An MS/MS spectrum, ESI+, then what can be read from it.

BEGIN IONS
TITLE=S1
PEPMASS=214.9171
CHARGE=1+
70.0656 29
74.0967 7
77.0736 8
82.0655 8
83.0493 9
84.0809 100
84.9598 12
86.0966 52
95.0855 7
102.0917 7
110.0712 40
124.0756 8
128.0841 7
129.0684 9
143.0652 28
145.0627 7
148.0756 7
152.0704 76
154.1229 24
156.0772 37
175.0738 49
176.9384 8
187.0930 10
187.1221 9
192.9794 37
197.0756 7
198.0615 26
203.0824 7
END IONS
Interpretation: Not annotated. RT 0.2 min.

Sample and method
Organism or sample type: Homo sapiens
Acquired on: Q Exactive
Material: stool
Method: C18 RP UHPLC positive, Q Exactive
Treatment: stored dry (no buffer)
Project: Neurogerm Core buffer-stored samples.
Tags: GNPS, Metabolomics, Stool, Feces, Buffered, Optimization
